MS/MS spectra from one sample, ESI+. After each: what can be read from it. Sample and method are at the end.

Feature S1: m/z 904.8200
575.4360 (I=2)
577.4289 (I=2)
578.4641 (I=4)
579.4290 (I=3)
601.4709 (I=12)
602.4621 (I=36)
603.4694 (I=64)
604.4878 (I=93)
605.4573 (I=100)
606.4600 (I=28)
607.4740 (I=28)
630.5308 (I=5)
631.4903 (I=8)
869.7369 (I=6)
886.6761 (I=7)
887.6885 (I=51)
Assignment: Tentative composition C57H108NO6+. The selected precursor is its M+2 isotope peak. RT 28.2 min.

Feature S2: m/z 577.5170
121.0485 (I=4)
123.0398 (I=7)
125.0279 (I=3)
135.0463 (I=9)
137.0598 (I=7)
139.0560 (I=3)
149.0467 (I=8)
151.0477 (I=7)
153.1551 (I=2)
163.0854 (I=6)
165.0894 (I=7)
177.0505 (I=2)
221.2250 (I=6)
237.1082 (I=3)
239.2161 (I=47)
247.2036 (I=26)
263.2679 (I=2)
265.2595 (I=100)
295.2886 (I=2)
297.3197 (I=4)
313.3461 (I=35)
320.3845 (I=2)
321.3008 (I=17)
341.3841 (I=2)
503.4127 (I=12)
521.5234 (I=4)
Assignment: Tentative composition C37H69O4+. This scan alone may not settle the call. Much of the strong signal is not assigned to this ion. RT 28.2 min.

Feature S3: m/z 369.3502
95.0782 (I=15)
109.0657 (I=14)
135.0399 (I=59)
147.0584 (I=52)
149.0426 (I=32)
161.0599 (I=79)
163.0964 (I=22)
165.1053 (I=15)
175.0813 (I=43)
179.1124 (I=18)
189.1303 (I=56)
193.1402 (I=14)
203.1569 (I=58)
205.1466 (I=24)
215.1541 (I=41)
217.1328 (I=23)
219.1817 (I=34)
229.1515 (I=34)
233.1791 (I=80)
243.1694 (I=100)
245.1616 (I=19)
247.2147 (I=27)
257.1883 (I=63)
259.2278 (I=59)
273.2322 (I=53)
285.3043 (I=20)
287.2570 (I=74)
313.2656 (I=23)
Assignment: Ion formula C27H45+; adduct and structure open. This scan alone may not settle the call. Much of the strong signal is not assigned to this ion. RT 28.2 min.

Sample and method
MS platform: LTQ Velos ETD
This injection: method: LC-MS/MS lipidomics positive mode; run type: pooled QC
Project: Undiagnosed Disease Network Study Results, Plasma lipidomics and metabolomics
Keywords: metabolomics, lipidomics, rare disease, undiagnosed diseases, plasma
